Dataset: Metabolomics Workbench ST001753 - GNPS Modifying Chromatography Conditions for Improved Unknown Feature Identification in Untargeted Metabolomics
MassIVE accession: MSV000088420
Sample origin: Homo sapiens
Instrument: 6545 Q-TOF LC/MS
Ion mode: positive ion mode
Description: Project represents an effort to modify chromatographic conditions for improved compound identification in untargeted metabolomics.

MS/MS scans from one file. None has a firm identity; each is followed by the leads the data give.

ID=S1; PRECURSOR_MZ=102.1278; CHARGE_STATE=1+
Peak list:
58.0656=1000 [C3H8N+ (loss of C3H8)]  74.0967=672 [C4H12N+ (loss of C2H4)]  102.1277=565 [C6H16N+ precursor]  46.0653=474 [C2H8N+ (loss of C4H8)]  72.0805=238 [C4H10N+ (loss of C2H6)]  41.0394=109 [C3H5+ (loss of C3H11N)]
44.0491=81 [C2H6N+ (loss of C4H10)]  57.0697=47 [C4H9+ (loss of C2H7N)]  69.9346=40  46.0292=36  45.0327=27  72.0448=25
61.0408=24  57.0437=14
END
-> [M+H]+ of C6H15N, probably Triethylamine, CCN(CC)CC. Class: Organonitrogen compounds. (p = 0.80).
Candidates for C6H15N [M+H]+, with the chance of each: Triethylamine, CCN(CC)CC (80%); not listed (20%)

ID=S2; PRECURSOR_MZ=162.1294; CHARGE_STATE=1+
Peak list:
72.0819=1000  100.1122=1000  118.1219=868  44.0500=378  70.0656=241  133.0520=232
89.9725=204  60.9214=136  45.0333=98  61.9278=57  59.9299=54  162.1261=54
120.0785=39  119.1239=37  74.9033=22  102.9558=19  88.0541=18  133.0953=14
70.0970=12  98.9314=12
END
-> Small ions: 100.1122 C6H14N+, 70.0656 C4H8N+, 44.0500 C2H6N+.

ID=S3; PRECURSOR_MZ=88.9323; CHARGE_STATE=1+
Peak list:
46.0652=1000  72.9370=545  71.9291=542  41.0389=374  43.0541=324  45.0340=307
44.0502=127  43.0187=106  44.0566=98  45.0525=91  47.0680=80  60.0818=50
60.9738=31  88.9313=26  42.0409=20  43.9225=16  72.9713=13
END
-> Probably not a sample metabolite as such: iron adduct ion, FeHO2+. (p = 0.97)

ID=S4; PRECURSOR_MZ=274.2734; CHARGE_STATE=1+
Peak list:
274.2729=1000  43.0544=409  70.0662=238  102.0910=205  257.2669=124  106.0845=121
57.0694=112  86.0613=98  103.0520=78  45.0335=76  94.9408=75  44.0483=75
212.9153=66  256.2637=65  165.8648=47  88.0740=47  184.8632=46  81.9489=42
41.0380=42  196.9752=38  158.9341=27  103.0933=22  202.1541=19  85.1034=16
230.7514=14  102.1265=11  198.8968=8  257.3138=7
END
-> Ion formula probably C16H36NO2+. This spectrum alone may not be enough to confirm it.

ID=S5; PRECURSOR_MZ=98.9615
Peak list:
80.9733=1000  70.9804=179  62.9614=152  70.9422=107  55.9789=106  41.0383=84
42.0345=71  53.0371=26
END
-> Reads as inorganic or metal-containing ion. (p = 0.80)

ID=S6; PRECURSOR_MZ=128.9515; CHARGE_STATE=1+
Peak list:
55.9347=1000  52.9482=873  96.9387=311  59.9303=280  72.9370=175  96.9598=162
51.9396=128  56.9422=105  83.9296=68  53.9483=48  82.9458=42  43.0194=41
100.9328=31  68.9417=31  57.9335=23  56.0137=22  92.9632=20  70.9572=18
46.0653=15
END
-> Reads as inorganic or metal-containing ion. (p = 0.80)

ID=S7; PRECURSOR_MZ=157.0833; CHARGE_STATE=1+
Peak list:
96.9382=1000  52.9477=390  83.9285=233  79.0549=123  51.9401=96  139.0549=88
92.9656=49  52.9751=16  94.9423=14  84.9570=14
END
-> Reads as inorganic or metal-containing ion. (p = 0.80)

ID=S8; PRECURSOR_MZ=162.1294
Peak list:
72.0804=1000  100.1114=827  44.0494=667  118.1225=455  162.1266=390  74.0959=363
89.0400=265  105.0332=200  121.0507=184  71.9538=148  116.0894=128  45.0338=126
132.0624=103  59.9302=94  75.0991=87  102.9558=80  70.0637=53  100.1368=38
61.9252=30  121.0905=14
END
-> Small ions: 100.1114 C6H14N+, 74.0959 C4H12N+, 72.0804 C4H10N+, 44.0494 C2H6N+.

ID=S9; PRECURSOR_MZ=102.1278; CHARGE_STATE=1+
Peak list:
58.0655=1000 [C3H8N+ (loss of C3H8)]  102.1274=631 [C6H16N+ precursor]  74.0969=555 [C4H12N+ (loss of C2H4)]  46.0654=399 [C2H8N+ (loss of C4H8)]  72.0811=181 [C4H10N+ (loss of C2H6)]  44.0499=134 [C2H6N+ (loss of C4H10)]
57.0698=102 [C4H9+ (loss of C2H7N)]  45.0337=68  46.0284=50  41.0389=40  68.9426=28  60.0164=24
56.9350=16  59.9307=15  57.9332=15  43.0674=14  84.0806=12  73.0882=12
73.9392=12  59.0713=11
END
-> [M+H]+ of C6H15N, probably Triethylamine, CCN(CC)CC. Class: Organonitrogen compounds. (p = 0.80).
Candidates for C6H15N [M+H]+, with the chance of each: Triethylamine, CCN(CC)CC (80%); not listed (20%)

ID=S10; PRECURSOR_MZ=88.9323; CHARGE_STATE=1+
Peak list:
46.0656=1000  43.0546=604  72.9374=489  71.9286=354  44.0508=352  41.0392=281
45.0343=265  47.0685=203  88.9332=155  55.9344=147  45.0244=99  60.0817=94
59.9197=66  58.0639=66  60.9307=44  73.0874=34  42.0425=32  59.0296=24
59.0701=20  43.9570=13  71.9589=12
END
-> Probably not a sample metabolite as such: iron adduct ion, FeHO2+. (p = 0.97)

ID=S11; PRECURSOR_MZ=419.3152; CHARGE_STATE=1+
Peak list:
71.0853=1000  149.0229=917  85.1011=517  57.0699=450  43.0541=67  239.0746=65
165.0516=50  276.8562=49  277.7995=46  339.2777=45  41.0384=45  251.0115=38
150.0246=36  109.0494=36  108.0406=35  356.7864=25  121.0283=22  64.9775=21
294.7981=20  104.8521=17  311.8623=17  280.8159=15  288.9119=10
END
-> Ranked ion formulas (unconfirmed): C26H43O4+ (68% of fragment height). If C26H43O4+: main product ions: 149.0229 C8H5O3+, 85.1011 C6H13+, 71.0853 C5H11+, 57.0699 C4H9+, 43.0541 C3H7+, 41.0384 C3H5+. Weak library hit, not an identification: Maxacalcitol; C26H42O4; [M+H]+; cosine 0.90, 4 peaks.

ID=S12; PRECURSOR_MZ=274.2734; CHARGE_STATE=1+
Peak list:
274.2730=1000 [C16H36NO2+ precursor]  88.0750=180 [C4H10NO+]  106.0859=126 [C4H12NO2+]  256.2625=97 [C16H34NO+ (loss of H2O)]  168.8669=91  90.9741=66
68.9346=57  128.1053=54  70.0639=47  149.0224=40  165.8705=37  167.9237=27
43.0548=25 [C3H7+]  71.0845=24 [C5H11+]  164.8714=10  232.0914=9  182.9063=7  172.8580=6
END
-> Ion formula C16H36NO2+; adduct and structure open. (p = 0.99).
Candidates, with the chance of each: Palmitic acid, CCCCCCCCCCCCCCCC(=O)O as [M+NH4]+ (30%); Lauryldiethanolamine, CCCCCCCCCCCCN(CCO)CCO as [M+H]+ (11%); not listed (59%)

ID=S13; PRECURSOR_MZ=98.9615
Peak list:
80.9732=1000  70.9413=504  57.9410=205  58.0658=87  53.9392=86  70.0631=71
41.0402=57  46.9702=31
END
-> Reads as inorganic or metal-containing ion. (p = 0.80)

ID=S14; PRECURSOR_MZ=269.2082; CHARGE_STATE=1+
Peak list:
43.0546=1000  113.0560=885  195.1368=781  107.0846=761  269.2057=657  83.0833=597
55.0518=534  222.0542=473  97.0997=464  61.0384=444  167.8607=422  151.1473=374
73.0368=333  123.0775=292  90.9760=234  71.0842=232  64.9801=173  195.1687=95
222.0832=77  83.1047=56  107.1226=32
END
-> Small ions: 107.0846 C8H11+, 43.0546 C3H7+.

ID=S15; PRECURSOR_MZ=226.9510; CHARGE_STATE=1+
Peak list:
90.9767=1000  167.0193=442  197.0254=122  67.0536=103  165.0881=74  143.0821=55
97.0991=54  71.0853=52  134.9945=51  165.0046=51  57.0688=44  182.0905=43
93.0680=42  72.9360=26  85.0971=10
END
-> No confident match or formula.
